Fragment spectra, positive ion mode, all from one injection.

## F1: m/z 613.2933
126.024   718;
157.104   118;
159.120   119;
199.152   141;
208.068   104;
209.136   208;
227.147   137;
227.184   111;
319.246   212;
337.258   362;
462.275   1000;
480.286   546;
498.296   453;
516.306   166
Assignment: Unknown. RT = 7.1 min

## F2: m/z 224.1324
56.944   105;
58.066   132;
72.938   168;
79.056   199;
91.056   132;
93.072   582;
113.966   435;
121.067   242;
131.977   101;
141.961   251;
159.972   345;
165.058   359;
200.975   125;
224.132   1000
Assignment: Neutral losses: C3H9N to 165.058. Low-mass fragments fit 58.066 C3H8N+. RT = 7.2 min

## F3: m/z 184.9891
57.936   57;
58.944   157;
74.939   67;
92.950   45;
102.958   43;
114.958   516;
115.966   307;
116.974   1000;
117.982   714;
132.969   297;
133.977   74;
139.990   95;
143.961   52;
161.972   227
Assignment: Likely inorganic or metal-containing ion. Confidence 0.80. RT = 7.2 min

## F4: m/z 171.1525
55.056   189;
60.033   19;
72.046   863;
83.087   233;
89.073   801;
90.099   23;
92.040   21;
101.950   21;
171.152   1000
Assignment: Low-mass fragments fit 83.087 C6H11+, 72.046 C3H6NO+, 55.056 C4H7+. RT = 7.2 min

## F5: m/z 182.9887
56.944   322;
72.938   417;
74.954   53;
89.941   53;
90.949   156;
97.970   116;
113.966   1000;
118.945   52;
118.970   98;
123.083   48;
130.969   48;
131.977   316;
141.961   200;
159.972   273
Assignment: Likely inorganic or metal-containing ion. Confidence 0.80. RT = 7.2 min

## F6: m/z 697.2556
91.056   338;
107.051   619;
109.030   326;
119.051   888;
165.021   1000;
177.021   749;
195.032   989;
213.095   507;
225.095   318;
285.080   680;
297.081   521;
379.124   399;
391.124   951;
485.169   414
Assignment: Ranked ion formulas (unconfirmed): C33H45O14S+ (score 0.15, explains 96%). RT = 7.2 min

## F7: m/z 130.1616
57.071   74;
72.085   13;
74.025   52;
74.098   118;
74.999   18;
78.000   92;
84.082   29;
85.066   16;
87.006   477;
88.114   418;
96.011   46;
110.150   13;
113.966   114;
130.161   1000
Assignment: Neutral losses: C3H6 to 88.114, C4H8 to 74.098. Low-mass fragments fit 74.098 C4H12N+, 57.071 C4H9+. RT = 7.2 min

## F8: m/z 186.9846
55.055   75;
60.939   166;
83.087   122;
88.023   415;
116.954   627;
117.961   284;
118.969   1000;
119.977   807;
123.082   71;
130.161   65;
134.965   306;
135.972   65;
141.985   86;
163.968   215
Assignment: Likely inorganic or metal-containing ion. Confidence 0.80. RT = 7.2 min

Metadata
Organism or sample type: Mus musculus
MS platform: Q Exactive
Project: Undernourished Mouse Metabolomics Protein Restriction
